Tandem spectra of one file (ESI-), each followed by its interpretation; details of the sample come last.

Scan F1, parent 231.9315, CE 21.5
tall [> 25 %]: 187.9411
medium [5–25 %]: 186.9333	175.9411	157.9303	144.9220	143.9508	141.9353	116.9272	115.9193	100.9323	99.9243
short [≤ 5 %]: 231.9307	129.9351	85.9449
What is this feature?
Reads as inorganic or metal-containing ion. Estimated probability 0.80. Elutes at 2334 s.

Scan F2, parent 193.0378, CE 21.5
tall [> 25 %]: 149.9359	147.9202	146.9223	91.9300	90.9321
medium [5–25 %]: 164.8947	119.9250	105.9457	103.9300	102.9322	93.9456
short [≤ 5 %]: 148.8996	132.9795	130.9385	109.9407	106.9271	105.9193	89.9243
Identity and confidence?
Reads as inorganic or metal-containing ion. Estimated probability 0.80. The spectrum may be mixed. Elutes at 2334 s.

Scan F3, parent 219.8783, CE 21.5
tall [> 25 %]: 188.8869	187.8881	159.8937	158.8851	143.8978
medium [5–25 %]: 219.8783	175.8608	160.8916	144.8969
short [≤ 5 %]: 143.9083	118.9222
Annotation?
Reads as inorganic or metal-containing ion. Estimated probability 0.80. Elutes at 2333 s.

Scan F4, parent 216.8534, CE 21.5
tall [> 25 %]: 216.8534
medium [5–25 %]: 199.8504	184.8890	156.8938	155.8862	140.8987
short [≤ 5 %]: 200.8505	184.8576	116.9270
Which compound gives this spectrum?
Reads as inorganic or metal-containing ion. Estimated probability 0.80. Elutes at 2333 s.

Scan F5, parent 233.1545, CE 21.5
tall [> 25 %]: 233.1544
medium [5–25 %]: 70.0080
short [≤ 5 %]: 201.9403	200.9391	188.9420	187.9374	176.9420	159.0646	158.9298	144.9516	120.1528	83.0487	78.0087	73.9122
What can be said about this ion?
Reads as inorganic or metal-containing ion. A better scan would help confirm this. Estimated probability 0.78. Elutes at 2333 s.

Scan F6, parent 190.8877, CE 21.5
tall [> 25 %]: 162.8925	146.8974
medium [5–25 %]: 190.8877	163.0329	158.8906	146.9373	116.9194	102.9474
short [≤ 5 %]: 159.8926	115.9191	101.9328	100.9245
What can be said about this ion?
Reads as inorganic or metal-containing ion. Estimated probability 0.80. Elutes at 2333 s.

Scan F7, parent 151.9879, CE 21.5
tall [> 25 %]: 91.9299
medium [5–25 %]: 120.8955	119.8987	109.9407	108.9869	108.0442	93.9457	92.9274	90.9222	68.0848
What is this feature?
Reads as inorganic or metal-containing ion. Estimated probability 0.80. Elutes at 2334 s.

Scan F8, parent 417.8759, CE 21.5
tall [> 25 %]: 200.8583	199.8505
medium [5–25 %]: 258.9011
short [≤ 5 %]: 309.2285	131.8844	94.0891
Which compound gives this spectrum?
Reads as inorganic or metal-containing ion. Estimated probability 0.80. Elutes at 2334 s.

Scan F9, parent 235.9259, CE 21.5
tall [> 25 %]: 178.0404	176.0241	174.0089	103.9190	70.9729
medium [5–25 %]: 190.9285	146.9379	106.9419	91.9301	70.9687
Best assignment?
Reads as inorganic or metal-containing ion. A better scan would help confirm this. Estimated probability 0.78. Elutes at 2333 s.

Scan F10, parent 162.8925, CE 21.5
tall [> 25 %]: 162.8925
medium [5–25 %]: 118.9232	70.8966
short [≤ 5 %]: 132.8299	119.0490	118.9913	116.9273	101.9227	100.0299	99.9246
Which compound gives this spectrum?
Reads as inorganic or metal-containing ion. Estimated probability 0.80. Elutes at 2334 s.

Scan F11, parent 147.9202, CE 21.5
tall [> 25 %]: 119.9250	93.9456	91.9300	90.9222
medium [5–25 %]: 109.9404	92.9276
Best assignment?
Reads as inorganic or metal-containing ion. Estimated probability 0.80. Elutes at 2333 s.

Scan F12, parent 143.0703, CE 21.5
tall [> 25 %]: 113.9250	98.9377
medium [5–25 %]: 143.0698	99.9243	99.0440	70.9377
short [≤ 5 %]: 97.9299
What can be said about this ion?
Reads as inorganic or metal-containing ion. Estimated probability 0.80. The spectrum may be mixed. Elutes at 2332 s.

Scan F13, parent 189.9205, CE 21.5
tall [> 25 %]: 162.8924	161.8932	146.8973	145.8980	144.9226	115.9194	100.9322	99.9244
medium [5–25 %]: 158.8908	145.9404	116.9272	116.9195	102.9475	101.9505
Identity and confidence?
Reads as inorganic or metal-containing ion. Estimated probability 0.80. Elutes at 2333 s.

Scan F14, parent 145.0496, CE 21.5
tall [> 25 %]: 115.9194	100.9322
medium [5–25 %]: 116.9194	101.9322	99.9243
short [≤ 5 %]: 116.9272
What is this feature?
Reads as inorganic or metal-containing ion. Estimated probability 0.80. The spectrum may be mixed. Elutes at 2334 s.

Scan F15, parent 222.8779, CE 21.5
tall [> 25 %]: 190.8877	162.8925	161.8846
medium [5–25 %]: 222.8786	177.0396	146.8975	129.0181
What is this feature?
Reads as inorganic or metal-containing ion. Estimated probability 0.80. Elutes at 2333 s.

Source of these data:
Organism or sample type: Solanum lycopersicum
Mass spectrometer: Thermo Q Exactive Plus Orbitrap
Material: roots
Extract: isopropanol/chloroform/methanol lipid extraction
Method: C30 reversed phase, negative mode
Treatment: control (no waterlogging)
Strain: Moneymaker
Sample: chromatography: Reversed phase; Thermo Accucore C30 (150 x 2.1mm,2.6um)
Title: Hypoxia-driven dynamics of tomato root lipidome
